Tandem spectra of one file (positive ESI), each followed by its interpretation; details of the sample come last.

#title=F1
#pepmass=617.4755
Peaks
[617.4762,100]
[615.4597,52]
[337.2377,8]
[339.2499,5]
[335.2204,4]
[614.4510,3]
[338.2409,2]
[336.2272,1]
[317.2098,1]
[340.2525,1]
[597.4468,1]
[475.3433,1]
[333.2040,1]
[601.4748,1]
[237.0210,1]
Likely formula C36H66O6 ([M+Na]+, ion C36H66NaO6+). Retention time: 11.0 min.

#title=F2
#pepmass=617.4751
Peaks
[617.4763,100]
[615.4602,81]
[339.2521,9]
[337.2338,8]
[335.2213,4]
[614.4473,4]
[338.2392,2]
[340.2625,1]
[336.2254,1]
Likely formula C36H66O6 ([M+Na]+, ion C36H66NaO6+). Retention time: 11.1 min.

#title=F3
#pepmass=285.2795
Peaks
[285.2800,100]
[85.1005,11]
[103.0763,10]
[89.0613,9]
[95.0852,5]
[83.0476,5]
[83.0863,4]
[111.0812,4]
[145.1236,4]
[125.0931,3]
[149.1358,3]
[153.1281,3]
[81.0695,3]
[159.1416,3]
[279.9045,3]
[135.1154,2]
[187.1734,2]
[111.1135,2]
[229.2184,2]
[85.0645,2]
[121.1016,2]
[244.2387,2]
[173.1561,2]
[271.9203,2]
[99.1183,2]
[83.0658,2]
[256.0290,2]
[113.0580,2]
Ion formula C18H37O2+; adduct and structure open. Retention time: 11.1 min.

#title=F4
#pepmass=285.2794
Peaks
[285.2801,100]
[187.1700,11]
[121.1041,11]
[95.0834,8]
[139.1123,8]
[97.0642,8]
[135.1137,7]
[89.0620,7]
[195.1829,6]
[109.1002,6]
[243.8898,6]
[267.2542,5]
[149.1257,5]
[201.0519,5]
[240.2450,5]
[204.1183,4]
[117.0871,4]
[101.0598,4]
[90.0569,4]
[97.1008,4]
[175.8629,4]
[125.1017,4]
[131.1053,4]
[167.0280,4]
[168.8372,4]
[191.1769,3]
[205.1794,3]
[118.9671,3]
Best ion formula, uncertain: C18H37O2+. Retention time: 11.1 min.

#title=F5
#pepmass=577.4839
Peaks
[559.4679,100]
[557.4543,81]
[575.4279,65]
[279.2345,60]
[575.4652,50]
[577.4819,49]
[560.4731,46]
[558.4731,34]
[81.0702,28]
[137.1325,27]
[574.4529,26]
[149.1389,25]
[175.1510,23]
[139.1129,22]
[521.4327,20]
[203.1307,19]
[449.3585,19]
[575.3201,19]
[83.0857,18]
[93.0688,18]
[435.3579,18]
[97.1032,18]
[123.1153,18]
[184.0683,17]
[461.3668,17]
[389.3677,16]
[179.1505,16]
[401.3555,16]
Best ion formula, uncertain: C36H65O5+. Retention time: 11.1 min.

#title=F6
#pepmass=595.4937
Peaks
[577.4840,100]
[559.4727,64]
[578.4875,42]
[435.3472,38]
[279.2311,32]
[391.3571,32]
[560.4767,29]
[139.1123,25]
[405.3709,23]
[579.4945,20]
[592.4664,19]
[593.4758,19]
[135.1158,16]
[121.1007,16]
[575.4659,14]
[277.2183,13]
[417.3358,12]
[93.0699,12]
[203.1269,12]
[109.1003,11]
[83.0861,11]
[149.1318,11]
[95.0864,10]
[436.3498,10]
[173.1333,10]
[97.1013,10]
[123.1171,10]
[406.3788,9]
Best ion formula, uncertain: C36H67O6+. Retention time: 11.1 min.
Peaks: m/z 83.0861 C6H11+; m/z 93.0699 C7H9+; m/z 95.0864 C7H11+; m/z 97.1013 C7H13+; m/z 109.1003 C8H13+; m/z 121.1007 C9H13+; m/z 123.1171 C9H15+; m/z 139.1123 C9H15O+; m/z 149.1318 C11H17+; m/z 173.1333 C13H17+; m/z 203.1269 C10H19O4+; m/z 279.2311 C18H31O2+; m/z 391.3571 C26H47O2+; m/z 435.3472 C27H47O4+ loss of C9H20O2; m/z 559.4727 C36H63O4+ loss of 2 H2O; m/z 577.4840 C36H65O5+ loss of H2O

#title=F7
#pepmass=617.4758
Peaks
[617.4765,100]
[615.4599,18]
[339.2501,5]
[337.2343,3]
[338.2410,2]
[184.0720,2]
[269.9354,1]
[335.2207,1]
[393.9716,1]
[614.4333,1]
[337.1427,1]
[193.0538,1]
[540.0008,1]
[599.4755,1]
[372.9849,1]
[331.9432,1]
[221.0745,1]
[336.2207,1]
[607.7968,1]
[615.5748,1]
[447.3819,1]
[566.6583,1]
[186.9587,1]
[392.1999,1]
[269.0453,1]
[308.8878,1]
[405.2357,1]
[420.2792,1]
Best ion formula, uncertain: C36H66NaO6+. A better scan would help confirm this. Retention time: 11.2 min.

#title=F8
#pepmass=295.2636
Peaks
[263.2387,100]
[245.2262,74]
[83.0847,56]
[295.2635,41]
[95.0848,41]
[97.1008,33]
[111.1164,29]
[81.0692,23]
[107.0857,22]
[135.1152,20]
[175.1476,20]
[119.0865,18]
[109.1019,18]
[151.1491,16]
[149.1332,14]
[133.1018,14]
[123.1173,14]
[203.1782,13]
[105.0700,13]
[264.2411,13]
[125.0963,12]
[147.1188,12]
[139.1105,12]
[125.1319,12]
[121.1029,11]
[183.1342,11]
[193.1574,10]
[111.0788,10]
Ion formula C19H35O2+; adduct and structure open. Class: Fatty Acyls. Retention time: 11.2 min.
Peaks: m/z 81.0692 C6H9+; m/z 83.0847 C6H11+; m/z 95.0848 C7H11+; m/z 97.1008 C7H13+ loss of C12H22O2; m/z 105.0700 C8H9+ loss of C11H26O2; m/z 107.0857 C8H11+ loss of C11H24O2; m/z 109.1019 C8H13+ loss of C11H22O2; m/z 111.1164 C8H15+ loss of C11H20O2; m/z 119.0865 C9H11+ loss of C10H24O2; m/z 123.1173 C9H15+ loss of C10H20O2; m/z 125.0963 C8H13O+ loss of C11H22O; m/z 125.1319 C9H17+ loss of C10H18O2; m/z 133.1018 C10H13+ loss of C9H22O2; m/z 149.1332 C11H17+ loss of C8H18O2; m/z 151.1491 C11H19+ loss of C8H16O2; m/z 245.2262 C18H29+ loss of CH6O2; m/z 295.2635 C19H35O2+ precursor

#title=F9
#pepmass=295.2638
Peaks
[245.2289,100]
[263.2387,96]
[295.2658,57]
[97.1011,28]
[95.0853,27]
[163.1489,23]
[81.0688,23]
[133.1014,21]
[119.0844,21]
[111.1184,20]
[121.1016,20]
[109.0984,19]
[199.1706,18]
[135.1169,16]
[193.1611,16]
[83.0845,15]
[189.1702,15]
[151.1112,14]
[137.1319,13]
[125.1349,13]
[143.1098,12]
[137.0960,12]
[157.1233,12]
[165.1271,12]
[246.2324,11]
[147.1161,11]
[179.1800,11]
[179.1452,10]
Small ions: 137.1319 C10H17+, 137.0960 C9H13O+, 135.1169 C10H15+, 121.1016 C9H13+, 97.1011 C7H13+, 95.0853 C7H11+. Formula: undetermined. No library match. Retention time: 11.2 min.

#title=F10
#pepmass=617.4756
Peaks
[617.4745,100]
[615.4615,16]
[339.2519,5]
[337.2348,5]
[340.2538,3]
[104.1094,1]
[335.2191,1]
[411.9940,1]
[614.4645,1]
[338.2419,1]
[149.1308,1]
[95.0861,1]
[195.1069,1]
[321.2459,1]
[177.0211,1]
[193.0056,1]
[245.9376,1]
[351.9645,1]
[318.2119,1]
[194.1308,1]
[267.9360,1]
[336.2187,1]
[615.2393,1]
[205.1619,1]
Likely formula C36H66O6 ([M+Na]+, ion C36H66NaO6+). Retention time: 11.2 min.

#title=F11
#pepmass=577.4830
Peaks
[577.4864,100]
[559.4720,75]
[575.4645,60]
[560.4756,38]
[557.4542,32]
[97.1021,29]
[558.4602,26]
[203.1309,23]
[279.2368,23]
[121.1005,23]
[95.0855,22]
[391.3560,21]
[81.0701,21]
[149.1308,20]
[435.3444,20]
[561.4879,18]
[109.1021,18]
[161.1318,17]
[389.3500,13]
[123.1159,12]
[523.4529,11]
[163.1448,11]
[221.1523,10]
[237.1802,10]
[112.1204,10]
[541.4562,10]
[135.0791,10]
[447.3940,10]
Precursor loses H2O to 559.4720. Small ions: 161.1318 C12H17+, 121.1005 C9H13+, 95.0855 C7H11+, 81.0701 C6H9+. Formula: undetermined. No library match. Retention time: 11.2 min.

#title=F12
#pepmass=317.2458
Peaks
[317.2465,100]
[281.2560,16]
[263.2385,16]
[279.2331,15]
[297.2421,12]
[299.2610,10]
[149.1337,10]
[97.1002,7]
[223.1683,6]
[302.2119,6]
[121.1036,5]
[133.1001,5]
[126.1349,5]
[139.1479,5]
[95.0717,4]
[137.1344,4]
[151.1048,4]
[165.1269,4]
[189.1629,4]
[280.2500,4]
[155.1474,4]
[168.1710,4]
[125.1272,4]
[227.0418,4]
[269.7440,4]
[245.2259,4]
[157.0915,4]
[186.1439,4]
Best ion formula, uncertain: C19H34NaO2+. A better scan would help confirm this. Retention time: 11.2 min.

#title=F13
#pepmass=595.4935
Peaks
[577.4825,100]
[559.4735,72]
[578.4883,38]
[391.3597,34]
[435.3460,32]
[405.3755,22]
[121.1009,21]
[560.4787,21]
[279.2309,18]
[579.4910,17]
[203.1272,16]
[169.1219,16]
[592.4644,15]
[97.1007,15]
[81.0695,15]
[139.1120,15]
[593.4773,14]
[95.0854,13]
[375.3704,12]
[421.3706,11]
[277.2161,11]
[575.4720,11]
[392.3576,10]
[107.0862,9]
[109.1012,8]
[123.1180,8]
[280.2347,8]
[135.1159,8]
Best ion formula, uncertain: C36H67O6+. Retention time: 11.2 min.
Peaks: m/z 81.0695 C6H9+; m/z 95.0854 C7H11+; m/z 97.1007 C7H13+; m/z 107.0862 C8H11+; m/z 109.1012 C8H13+; m/z 121.1009 C9H13+; m/z 135.1159 C10H15+; m/z 139.1120 C9H15O+; m/z 169.1219 C10H17O2+; m/z 203.1272 C10H19O4+; m/z 277.2161 C18H29O2+; m/z 279.2309 C18H31O2+; m/z 435.3460 C27H47O4+ loss of C9H20O2; m/z 559.4735 C36H63O4+ loss of 2 H2O; m/z 577.4825 C36H65O5+ loss of H2O

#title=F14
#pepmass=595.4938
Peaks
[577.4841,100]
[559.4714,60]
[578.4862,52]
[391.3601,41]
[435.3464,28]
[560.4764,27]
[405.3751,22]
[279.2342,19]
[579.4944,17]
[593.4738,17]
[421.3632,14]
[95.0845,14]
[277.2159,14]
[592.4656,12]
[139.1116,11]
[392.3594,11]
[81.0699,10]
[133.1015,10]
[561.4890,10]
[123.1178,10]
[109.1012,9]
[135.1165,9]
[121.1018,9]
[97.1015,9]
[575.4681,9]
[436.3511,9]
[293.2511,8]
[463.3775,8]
Ion formula C36H67O6+; adduct and structure open. A better scan would help confirm this. Retention time: 11.2 min.

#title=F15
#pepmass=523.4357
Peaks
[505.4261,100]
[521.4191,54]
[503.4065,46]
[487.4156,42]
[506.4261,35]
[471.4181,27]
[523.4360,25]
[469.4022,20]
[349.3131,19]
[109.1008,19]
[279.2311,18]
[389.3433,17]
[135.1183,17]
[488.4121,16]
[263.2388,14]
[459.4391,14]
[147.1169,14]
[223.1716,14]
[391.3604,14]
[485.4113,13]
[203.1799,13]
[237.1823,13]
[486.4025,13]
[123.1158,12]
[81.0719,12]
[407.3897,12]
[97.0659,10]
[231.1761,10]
Best ion formula, uncertain: C32H59O5+. Retention time: 11.2 min.

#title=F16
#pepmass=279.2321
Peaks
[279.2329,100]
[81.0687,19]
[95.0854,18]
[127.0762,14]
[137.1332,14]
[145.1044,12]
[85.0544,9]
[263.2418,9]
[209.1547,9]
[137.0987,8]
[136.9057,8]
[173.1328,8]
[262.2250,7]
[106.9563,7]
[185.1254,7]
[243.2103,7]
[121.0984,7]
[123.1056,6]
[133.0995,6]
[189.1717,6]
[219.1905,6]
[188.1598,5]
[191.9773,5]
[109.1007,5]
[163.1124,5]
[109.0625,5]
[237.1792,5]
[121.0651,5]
Ion formula C18H31O2+; adduct and structure open. Retention time: 11.3 min.

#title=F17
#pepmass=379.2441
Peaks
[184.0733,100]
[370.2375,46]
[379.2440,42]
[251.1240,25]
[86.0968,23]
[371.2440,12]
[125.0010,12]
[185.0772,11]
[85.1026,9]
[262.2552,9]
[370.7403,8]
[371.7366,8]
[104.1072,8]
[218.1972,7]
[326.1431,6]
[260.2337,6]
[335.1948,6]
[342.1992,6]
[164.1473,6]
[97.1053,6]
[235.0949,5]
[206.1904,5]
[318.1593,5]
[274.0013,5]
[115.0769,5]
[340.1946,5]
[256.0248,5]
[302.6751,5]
Small ions: 104.1072 C5H14NO+, 86.0968 C5H12N+. Formula: undetermined. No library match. Retention time: 11.3 min.

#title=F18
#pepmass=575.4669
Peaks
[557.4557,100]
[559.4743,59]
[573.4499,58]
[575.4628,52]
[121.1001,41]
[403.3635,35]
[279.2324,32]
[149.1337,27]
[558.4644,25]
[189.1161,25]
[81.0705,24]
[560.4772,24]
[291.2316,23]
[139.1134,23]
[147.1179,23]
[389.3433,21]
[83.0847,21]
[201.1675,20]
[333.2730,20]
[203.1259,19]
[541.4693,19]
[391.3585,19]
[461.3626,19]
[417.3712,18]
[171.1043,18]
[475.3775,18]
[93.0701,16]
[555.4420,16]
Precursor loses H2O to 557.4557. Small ions: 93.0701 C7H9+, 81.0705 C6H9+. Formula: undetermined. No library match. Retention time: 11.3 min.

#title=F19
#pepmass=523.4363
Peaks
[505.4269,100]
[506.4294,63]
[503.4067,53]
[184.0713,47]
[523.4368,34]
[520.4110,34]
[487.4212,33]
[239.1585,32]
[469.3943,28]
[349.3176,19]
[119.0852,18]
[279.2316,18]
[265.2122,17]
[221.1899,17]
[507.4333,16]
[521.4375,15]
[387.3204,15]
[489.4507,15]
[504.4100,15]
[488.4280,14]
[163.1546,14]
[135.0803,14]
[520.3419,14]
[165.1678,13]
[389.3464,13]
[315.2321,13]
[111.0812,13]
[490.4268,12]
Small ions: 135.0803 C9H11O+, 119.0852 C9H11+. Formula: undetermined. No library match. Retention time: 11.3 min.

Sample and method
Organism: Homo sapiens
Instrument: maXis 4G
Preparation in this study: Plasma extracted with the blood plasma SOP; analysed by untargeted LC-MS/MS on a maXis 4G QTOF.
Clinical group: healthy
Material: blood plasma
Dataset: Nobel twin study blood plasma
Tags: blood, serum, twins, NAFLD, Cirrhosis
